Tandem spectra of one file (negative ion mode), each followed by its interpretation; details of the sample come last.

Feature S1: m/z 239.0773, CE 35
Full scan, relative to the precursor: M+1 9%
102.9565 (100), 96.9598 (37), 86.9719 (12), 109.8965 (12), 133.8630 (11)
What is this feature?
Ion formula probably C8H15O8-. Much of the strong signal is not assigned to this ion. Retention time: 12.3 min.

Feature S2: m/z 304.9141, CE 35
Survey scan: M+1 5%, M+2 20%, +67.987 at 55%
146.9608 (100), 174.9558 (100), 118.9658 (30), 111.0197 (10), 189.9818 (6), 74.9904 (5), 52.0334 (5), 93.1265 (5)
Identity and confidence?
Likely inorganic or metal-containing ion. Confidence 0.80. Retention time: 12.3 min.

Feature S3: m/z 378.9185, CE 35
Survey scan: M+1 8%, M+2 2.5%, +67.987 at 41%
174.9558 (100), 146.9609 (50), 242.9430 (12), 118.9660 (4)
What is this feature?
Likely inorganic or metal-containing ion. Confidence 0.80. Retention time: 12.3 min.

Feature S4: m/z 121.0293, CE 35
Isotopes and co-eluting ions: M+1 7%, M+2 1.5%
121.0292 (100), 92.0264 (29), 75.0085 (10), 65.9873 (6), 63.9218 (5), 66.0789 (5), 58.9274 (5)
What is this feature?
Ion formula probably C7H5O2-. Retention time: 12.3 min.

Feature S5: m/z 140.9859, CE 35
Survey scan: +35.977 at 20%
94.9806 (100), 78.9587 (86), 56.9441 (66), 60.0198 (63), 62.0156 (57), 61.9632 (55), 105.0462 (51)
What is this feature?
Likely inorganic or metal-containing ion. Confidence 0.65. Retention time: 12.3 min.

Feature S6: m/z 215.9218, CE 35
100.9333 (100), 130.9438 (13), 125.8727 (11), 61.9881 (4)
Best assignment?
Likely inorganic or metal-containing ion. Confidence 0.80. Retention time: 12.3 min.

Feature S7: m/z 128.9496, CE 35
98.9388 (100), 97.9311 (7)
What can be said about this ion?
Likely inorganic or metal-containing ion. Confidence 0.80. The spectrum may be mixed. Retention time: 12.3 min.

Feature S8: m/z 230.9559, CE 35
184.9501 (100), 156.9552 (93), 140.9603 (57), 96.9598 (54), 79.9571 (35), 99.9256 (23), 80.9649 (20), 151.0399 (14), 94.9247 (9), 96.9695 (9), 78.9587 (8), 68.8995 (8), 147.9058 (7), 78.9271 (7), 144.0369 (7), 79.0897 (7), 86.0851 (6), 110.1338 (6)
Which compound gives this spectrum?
Likely inorganic or metal-containing ion. Confidence 0.80. Retention time: 12.3 min.

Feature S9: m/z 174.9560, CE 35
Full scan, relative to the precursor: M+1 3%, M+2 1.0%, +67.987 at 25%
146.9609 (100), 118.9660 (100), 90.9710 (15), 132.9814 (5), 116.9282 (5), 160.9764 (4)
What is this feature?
Likely calcium adduct ion: CaC3H3O6-. Confidence 0.89. Retention time: 12.3 min.

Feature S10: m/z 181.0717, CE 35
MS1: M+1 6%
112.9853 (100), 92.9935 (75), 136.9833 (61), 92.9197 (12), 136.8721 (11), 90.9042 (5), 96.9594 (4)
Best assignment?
Ion formula probably C6H13O6-. Much of the strong signal is not assigned to this ion. Retention time: 12.3 min.

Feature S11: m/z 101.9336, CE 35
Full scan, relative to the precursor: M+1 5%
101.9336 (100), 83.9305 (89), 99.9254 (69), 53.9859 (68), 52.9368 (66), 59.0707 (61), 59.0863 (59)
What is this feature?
Likely inorganic or metal-containing ion. Confidence 0.80. Retention time: 12.3 min.

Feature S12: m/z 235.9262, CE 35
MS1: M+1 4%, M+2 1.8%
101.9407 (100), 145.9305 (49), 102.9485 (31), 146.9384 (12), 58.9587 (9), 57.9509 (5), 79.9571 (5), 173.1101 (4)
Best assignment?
Likely inorganic or metal-containing ion. Confidence 0.80. Retention time: 12.3 min.

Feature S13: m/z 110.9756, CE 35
79.9571 (100), 110.9754 (99, CH3O4S- precursor), 95.9520 (19), 78.9587 (12), 80.9649 (5, HO3S- (loss of CH2O)), 97.9704 (4)
Identity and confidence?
Likely Methyl bisulfate, COS(=O)(=O)O (CH4O4S, [M-H]-). Likely class: Organic sulfuric acids and derivatives. Confidence 0.81. The spectrum may be mixed. Retention time: 12.3 min.
Chance of each structure for CH4O4S [M-H]-: Methyl bisulfate, COS(=O)(=O)O: 0.81 | something else: 0.19

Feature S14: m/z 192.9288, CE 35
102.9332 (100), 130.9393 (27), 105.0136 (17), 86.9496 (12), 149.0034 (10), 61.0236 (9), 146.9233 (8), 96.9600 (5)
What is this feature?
Likely inorganic or metal-containing ion. Confidence 0.80. The spectrum may be mixed. Retention time: 12.3 min.

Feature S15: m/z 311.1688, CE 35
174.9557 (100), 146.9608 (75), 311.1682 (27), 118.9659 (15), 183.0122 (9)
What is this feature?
Ion formula probably C17H27O3S-. This spectrum alone may not be enough to confirm it. Much of the strong signal is not assigned to this ion. The spectrum may be mixed. Retention time: 12.3 min.

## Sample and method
Organism or sample type: Homo sapiens
MS platform: Thermo Fusion Tribrid Orbitrap
Material: colon biopsy
Clinical group: ulcerative colitis
Treatment: before FMT-AID
Sample: sample source: Biopsy; factor: Pre-FMT; chromatography: Reversed phase; ACQUITY UPLC CSH C18 (100 x 1 mm, 1.7 um)
Title: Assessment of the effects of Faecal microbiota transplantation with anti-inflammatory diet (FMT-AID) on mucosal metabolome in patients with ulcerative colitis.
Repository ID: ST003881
